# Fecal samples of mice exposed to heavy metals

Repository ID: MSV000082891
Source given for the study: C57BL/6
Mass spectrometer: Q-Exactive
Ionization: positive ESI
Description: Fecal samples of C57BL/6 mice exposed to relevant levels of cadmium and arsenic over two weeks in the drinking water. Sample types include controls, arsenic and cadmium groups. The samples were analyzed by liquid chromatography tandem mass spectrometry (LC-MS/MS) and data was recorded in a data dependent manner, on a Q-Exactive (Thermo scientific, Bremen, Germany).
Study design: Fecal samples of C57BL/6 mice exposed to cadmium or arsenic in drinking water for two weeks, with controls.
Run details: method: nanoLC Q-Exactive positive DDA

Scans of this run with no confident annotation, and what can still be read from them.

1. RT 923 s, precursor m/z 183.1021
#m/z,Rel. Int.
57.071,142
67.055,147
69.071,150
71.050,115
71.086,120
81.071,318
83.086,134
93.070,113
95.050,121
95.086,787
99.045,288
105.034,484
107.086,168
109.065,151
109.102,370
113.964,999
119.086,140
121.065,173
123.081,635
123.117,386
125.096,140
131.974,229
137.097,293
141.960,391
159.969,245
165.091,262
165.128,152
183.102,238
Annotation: Likely formula C10H14O3 ([M+H]+, ion C10H15O3+). Estimated probability 0.97.
Peaks:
57.071 C4H9+
67.055 C5H7+
69.071 C5H9+
71.050 C4H7O+
71.086 C5H11+
81.071 C6H9+
83.086 C6H11+
93.070 C7H9+ loss of C3H6O3
95.050 C6H7O+ loss of C4H8O2
95.086 C7H11+ loss of C3H4O3
99.045 C5H7O2+ loss of C5H8O
105.034 C7H5O+ loss of C3H10O2
107.086 C8H11+ loss of C2H4O3
109.065 C7H9O+ loss of C3H6O2
109.102 C8H13+ loss of C2H2O3
119.086 C9H11+ loss of CH2O2 + H2O
121.065 C8H9O+ loss of C2H6O2
125.096 C8H13O+ loss of C2H2O2
137.097 C9H13O+ loss of CH2O2
165.091 C10H13O2+ loss of H2O
183.102 C10H15O3+ (precursor)

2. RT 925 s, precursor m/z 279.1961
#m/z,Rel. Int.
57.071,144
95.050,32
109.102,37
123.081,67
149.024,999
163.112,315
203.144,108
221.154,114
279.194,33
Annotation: Composition C17H27O3+; not identified further.

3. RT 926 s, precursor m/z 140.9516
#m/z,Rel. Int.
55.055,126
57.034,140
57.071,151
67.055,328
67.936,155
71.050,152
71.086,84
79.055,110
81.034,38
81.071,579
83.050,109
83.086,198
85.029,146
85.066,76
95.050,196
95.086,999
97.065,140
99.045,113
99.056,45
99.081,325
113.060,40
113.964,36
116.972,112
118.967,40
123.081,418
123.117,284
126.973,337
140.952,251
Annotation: Not annotated.

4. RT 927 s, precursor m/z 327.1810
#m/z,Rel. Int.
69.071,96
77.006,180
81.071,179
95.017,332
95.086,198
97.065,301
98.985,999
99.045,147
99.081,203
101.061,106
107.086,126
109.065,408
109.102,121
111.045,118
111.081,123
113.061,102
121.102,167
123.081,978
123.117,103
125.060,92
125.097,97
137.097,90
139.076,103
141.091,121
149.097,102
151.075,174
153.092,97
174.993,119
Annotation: Tentative composition C17H27O6+. This ion alone may not settle the call. Estimated probability 0.60.
Peaks:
69.071 C5H9+
81.071 C6H9+
95.086 C7H11+
97.065 C6H9O+
99.045 C5H7O2+
99.081 C6H11O+
101.061 C5H9O2+
107.086 C8H11+
109.065 C7H9O+
109.102 C8H13+
111.045 C6H7O2+
111.081 C7H11O+
113.061 C6H9O2+
121.102 C9H13+
123.117 C9H15+
125.060 C7H9O2+
125.097 C8H13O+
137.097 C9H13O+
139.076 C8H11O2+
141.091 C8H13O2+
149.097 C10H13O+
153.092 C9H13O2+

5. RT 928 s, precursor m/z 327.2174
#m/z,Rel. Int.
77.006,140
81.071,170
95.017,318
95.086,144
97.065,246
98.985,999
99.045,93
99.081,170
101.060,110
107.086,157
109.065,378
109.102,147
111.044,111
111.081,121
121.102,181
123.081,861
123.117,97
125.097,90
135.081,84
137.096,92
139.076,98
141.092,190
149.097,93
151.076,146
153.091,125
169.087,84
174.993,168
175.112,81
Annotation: Likely formula C18H30O5 ([M+H]+, ion C18H31O5+). Estimated probability 0.85.
Peaks:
81.071 C6H9+
95.086 C7H11+
97.065 C6H9O+
99.045 C5H7O2+
99.081 C6H11O+
101.060 C5H9O2+
107.086 C8H11+
109.065 C7H9O+
109.102 C8H13+
111.044 C6H7O2+
111.081 C7H11O+
121.102 C9H13+
123.117 C9H15+
125.097 C8H13O+
135.081 C9H11O+
137.096 C9H13O+
139.076 C8H11O2+
141.092 C8H13O2+
149.097 C10H13O+
151.076 C9H11O2+
153.091 C9H13O2+
169.087 C9H13O3+
175.112 C12H15O+

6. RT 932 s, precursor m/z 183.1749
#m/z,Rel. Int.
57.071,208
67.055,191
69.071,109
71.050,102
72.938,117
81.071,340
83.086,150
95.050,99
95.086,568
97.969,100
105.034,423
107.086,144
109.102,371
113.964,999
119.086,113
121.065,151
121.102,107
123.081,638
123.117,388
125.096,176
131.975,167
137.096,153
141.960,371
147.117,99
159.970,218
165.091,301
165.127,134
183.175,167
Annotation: Likely formula C12H22O ([M+H]+, ion C12H23O+). Some main peaks are unassigned, so the spectrum may be mixed.

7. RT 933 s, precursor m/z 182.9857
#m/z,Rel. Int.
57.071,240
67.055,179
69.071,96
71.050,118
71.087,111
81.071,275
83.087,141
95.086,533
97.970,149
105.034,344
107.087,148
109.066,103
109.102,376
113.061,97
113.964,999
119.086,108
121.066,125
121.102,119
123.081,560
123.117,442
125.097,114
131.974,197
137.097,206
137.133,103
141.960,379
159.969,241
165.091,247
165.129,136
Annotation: No annotation.

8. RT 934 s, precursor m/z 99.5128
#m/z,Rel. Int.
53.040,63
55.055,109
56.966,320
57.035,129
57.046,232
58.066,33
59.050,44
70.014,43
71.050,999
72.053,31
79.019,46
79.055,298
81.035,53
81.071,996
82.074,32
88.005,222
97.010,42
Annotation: Not annotated.

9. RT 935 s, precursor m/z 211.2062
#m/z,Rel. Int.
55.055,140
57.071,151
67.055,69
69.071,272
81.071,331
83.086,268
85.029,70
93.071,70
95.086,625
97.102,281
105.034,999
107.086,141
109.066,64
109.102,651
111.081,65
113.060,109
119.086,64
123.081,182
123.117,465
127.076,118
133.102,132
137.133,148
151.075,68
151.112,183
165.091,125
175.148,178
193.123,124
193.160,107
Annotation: Likely formula C14H26O ([M+H]+, ion C14H27O+). Estimated probability 0.94.
Peaks:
55.055 C4H7+
57.071 C4H9+
67.055 C5H7+
69.071 C5H9+
81.071 C6H9+
83.086 C6H11+
93.071 C7H9+
95.086 C7H11+
97.102 C7H13+
107.086 C8H11+
109.102 C8H13+
111.081 C7H11O+
123.117 C9H15+ loss of C5H12O
137.133 C10H17+ loss of C4H10O

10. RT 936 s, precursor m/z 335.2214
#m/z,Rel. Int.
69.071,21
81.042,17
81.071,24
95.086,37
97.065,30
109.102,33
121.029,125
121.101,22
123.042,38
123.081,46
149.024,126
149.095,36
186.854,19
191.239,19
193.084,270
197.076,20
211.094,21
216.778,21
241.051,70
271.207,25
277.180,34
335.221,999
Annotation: Likely formula C18H32O4 ([M+Na]+, ion C18H32NaO4+). Estimated probability 0.71.
Peaks:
69.071 C5H9+
81.071 C6H9+
95.086 C7H11+
97.065 C6H9O+
109.102 C8H13+
121.029 C7H5O2+
123.042 C5H8NaO2+
149.095 C8H14NaO+
193.084 C9H14NaO3+
211.094 C9H16NaO4+
335.221 C18H32NaO4+ (precursor)

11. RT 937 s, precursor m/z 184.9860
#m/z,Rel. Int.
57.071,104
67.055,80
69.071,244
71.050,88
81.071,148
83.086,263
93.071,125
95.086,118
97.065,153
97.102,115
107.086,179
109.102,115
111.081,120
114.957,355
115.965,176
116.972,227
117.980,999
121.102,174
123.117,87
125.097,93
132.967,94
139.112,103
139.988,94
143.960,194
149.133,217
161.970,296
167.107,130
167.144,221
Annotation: Not annotated.

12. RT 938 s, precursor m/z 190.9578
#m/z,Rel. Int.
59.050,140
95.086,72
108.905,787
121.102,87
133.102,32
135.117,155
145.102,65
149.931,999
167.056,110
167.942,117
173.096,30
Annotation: Not annotated.

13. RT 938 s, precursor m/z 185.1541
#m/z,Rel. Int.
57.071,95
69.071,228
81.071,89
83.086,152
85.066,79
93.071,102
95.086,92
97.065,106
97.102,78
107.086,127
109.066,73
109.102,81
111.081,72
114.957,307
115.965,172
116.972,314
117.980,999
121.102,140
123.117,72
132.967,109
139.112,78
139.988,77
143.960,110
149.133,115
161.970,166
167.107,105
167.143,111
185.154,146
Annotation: Likely formula C11H20O2 ([M+H]+, ion C11H21O2+). Some main peaks are unassigned, so the spectrum may be mixed.

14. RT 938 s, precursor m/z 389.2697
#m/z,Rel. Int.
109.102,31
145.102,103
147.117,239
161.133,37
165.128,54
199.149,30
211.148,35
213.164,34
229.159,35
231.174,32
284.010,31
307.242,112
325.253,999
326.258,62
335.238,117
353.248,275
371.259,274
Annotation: [M+H]+ of C24H36O4; best candidate, uncertain: 3,12-Diketocholanic acid, CC(CCC(=O)O)C1CCC2C3CCC4CC(=O)CCC4(C)C3CC(=O)C12C. Likely class: Steroids and steroid derivatives. Estimated probability 0.66.
Structure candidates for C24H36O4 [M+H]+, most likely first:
3,12-Diketocholanic acid, CC(CCC(=O)O)C1CCC2C3CCC4CC(=O)CCC4(C)C3CC(=O)C12C 0.66
3,7-Diketocholanic acid, CC(CCC(=O)O)C1CCC2C3C(=O)CC4CC(=O)CCC4(C)C3CCC12C 0.04
none of these 0.30
Peaks:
145.102 C11H13+
147.117 C11H15+
165.128 C11H17O+
325.253 C23H33O+ loss of CH2O2 + H2O
335.238 C24H31O+ loss of 3 H2O
353.248 C24H33O2+ loss of 2 H2O
371.259 C24H35O3+ loss of H2O

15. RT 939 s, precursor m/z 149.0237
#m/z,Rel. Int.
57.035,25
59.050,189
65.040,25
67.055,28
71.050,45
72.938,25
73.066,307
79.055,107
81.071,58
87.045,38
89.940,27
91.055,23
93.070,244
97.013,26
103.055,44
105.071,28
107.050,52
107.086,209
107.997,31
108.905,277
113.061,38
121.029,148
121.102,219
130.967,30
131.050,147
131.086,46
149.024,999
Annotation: Composition C8H5O3+; not identified further. A better scan would help confirm this.

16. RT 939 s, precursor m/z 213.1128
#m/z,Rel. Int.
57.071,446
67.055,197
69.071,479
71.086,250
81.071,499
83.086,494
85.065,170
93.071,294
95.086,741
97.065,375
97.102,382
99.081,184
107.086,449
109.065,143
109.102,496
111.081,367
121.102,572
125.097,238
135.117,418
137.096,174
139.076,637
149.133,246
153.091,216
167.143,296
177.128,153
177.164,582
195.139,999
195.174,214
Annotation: Likely formula C11H16O4 ([M+H]+, ion C11H17O4+). Estimated probability 0.92.
Peaks:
57.071 C4H9+
67.055 C5H7+
69.071 C5H9+
71.086 C5H11+
81.071 C6H9+
83.086 C6H11+
85.065 C5H9O+
93.071 C7H9+
95.086 C7H11+
97.065 C6H9O+
97.102 C7H13+
99.081 C6H11O+
107.086 C8H11+
109.065 C7H9O+
109.102 C8H13+
111.081 C7H11O+
121.102 C9H13+ loss of C2H4O4
125.097 C8H13O+ loss of C3H4O3
135.117 C10H15+ loss of CH2O4
137.096 C9H13O+ loss of C2H4O3
139.076 C8H11O2+ loss of C3H6O2
153.091 C9H13O2+ loss of C2H4O2

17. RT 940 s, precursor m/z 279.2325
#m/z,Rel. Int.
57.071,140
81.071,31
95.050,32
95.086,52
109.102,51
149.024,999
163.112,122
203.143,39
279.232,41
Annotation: Composition C18H31O2+; not identified further. Some main peaks are unassigned, so the spectrum may be mixed.

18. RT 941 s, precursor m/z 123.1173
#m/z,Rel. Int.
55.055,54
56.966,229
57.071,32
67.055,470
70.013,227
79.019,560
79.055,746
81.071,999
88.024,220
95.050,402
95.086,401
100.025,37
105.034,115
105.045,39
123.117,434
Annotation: Composition C9H15+; not identified further. A better scan would help confirm this. Estimated probability 0.98.
Peaks:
55.055 C4H7+ loss of C5H8
67.055 C5H7+ loss of C4H8
79.055 C6H7+ loss of C3H8
81.071 C6H9+ loss of C3H6
95.086 C7H11+ loss of C2H4
123.117 C9H15+ (precursor)

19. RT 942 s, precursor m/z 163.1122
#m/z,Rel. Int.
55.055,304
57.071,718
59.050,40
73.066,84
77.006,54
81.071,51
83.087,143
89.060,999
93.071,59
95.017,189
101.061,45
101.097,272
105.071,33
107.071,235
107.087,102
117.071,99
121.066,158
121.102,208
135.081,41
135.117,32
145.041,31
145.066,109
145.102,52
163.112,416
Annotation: Composition C11H15O+; not identified further.
